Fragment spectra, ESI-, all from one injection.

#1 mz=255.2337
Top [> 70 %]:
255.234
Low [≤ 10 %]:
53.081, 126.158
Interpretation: Composition C16H31O2-; not identified further. A better scan would help confirm this. The spectrum may be mixed. tR 6.6 min. Collision energy 30.

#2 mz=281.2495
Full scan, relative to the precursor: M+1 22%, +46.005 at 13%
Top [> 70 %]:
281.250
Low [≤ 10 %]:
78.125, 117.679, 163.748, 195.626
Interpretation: Composition C18H33O2-; not identified further. A better scan would help confirm this. tR 6.3 min. Collision energy 30.

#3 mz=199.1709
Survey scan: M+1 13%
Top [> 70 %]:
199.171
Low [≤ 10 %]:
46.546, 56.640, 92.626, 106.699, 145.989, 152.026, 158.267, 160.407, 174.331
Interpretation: Composition C12H23O2-; not identified further. A better scan would help confirm this. tR 6.6 min. Collision energy 30.

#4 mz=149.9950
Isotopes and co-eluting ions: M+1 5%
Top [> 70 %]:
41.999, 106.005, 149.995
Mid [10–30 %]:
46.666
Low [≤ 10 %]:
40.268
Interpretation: Likely formula C5HN3O3 ([M-H]-, ion C5N3O3-). tR 6.5 min. Collision energy 30.

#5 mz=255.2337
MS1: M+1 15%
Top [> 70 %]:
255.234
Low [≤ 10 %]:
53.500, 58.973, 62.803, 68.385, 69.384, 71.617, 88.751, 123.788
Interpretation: Ion formula probably C16H31O2-. A better scan would help confirm this. tR 6.2 min. Collision energy 30.

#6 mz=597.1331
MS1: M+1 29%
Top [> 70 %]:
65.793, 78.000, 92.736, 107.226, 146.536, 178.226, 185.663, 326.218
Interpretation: Ion formula probably C34H26ClO8-. This ion alone may not settle the call. Some main peaks are unassigned, so the spectrum may be mixed. tR 6.5 min. Collision energy 30.

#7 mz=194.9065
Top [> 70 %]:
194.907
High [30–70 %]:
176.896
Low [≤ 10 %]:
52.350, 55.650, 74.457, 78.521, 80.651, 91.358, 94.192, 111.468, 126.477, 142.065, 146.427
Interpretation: Reads as inorganic or metal-containing ion. A better scan would help confirm this. tR 6.4 min. Collision energy 30.

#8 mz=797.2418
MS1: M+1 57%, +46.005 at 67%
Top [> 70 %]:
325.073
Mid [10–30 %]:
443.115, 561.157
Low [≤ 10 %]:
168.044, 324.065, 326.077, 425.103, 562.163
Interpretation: Ion formula probably C50H37O10-. tR 6.4 min. Collision energy 30.
Candidates for C50H38O10 [M-H]-, with the chance of each: O=C(Cc1ccccc1)Oc1c(OC(=O)Cc2ccccc2)c(-c2ccc(O)cc2)c(OC(=O)Cc2ccccc2)c(OC(=O)Cc2ccccc2)c1-c1ccc(O)cc1, p=0.38 | none of these, p=0.62
Fragment ions: 325.073 C18H13O6- | 443.115 C26H19O7- | 561.157 C34H25O8-

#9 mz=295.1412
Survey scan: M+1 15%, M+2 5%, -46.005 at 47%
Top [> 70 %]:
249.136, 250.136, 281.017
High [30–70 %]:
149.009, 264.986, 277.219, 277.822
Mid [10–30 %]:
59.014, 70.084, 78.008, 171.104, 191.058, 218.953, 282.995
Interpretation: Ion formula probably C12H23O8-. A better scan would help confirm this. tR 6.2 min. Collision energy 30.

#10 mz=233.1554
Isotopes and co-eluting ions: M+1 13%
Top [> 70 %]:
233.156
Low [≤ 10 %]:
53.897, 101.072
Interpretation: Ion formula probably C15H21O2-. A better scan would help confirm this. tR 6.5 min. Collision energy 30.

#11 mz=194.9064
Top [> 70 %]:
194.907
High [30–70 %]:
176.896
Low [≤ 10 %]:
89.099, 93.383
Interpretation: Reads as inorganic or metal-containing ion. A better scan would help confirm this. tR 6.3 min. Collision energy 30.

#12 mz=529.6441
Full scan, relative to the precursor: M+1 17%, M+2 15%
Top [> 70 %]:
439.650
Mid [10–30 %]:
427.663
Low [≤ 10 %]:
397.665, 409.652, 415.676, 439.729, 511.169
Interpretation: Reads as inorganic or metal-containing ion. tR 6.4 min. Collision energy 30.

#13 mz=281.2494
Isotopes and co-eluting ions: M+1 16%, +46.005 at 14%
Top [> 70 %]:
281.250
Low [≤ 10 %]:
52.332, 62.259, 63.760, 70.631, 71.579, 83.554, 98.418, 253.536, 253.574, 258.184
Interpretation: Composition C18H33O2-; not identified further. A better scan would help confirm this. tR 6.5 min. Collision energy 30.

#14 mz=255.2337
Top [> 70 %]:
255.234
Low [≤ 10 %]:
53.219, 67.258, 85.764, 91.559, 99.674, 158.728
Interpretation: Composition C16H31O2-; not identified further. A better scan would help confirm this. The spectrum may be mixed. tR 6.5 min. Collision energy 30.

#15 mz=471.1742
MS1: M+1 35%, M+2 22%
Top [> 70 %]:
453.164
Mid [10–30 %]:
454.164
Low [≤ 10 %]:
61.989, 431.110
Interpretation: Losses from the precursor: H2O to 453.164. Candidate ion formulas, none certain: C19H27N4O10- 0.08. tR 6.6 min. Collision energy 30.

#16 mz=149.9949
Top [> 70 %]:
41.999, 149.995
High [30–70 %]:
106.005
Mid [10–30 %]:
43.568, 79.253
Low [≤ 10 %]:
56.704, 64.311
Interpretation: Likely formula C5HN3O3 ([M-H]-, ion C5N3O3-). tR 6.3 min. Collision energy 30.

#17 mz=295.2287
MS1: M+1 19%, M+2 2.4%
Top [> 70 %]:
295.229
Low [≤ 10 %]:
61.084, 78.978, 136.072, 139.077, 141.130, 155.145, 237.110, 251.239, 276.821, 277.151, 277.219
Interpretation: Composition C18H31O3-; not identified further. A better scan would help confirm this. tR 6.6 min. Collision energy 30.
Fragment ions: 139.077 C8H11O2- | 155.145 C10H19O- | 251.239 C17H31O- | 277.219 C18H29O2- | 295.229 C18H31O3- precursor

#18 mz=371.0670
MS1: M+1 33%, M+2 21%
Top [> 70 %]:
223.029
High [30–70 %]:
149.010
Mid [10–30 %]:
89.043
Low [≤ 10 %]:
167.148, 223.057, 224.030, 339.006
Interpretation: Candidate ion formulas, none certain: C13H15N4O7S- 0.16. tR 6.6 min. Collision energy 30.

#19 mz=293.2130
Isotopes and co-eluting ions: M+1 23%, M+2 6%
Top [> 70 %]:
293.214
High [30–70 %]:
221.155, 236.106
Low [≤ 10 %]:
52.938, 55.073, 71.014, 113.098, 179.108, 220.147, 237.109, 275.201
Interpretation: Likely formula C18H30O3 ([M-H]-, ion C18H29O3-). tR 6.3 min. Collision energy 30.
Fragment ions: 71.014 C3H3O2- | 113.098 C7H13O- | 179.108 C11H15O2- | 220.147 C14H20O2-• | 221.155 C14H21O2- | 293.214 C18H29O3- precursor

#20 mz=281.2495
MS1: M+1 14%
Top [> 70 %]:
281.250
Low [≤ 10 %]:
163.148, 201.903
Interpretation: Composition C18H33O2-; not identified further. A better scan would help confirm this. tR 6.5 min. Collision energy 30.

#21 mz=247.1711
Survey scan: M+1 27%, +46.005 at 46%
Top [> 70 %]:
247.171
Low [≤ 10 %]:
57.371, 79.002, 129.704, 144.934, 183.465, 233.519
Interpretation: Composition C16H23O2-; not identified further. This ion alone may not settle the call. tR 6.5 min. Collision energy 30.

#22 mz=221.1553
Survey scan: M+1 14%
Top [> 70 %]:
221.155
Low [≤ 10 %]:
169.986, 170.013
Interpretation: Ion formula probably C14H21O2-. A better scan would help confirm this. tR 6.4 min. Collision energy 30.

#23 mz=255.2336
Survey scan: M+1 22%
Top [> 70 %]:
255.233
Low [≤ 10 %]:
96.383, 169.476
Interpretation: Composition C16H31O2-; not identified further. A better scan would help confirm this. tR 6.3 min. Collision energy 30.

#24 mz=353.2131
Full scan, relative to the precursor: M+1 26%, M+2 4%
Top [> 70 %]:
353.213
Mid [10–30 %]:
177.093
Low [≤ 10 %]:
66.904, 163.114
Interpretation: Likely formula C23H30O3 ([M-H]-, ion C23H29O3-). tR 6.6 min. Collision energy 30.
Candidates for C23H30O3 [M-H]-, with the chance of each: Cc1cc(C(C)(C)C)cc(Cc2cc(C(C)(C)C)cc(C=O)c2O)c1O, p=0.28 | none of these, p=0.72
Fragment ions: 163.114 C11H15O- | 177.093 C11H13O2- | 353.213 C23H29O3- precursor

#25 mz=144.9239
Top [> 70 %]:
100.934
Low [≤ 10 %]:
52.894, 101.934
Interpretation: Reads as inorganic or metal-containing ion. A better scan would help confirm this. tR 6.3 min. Collision energy 30.

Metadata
Instrument: Thermo Orbitrap Exploris 120
Study design: Psychrophilic and thermophilic bacterial isolates from raw cow milk were re-inoculated into sterilized milk to profile their metabolites. The study asks how the two groups differ in metabolic signatures relevant to milk spoilage and safety. Each isolate has one run per ion mode.
Sample: material: sterilized milk culture; treatment: thermophilic isolate inoculated, 55 C for 48 hours; group: thermophile; method: negative ion mode; strain: isolate DR1
Project: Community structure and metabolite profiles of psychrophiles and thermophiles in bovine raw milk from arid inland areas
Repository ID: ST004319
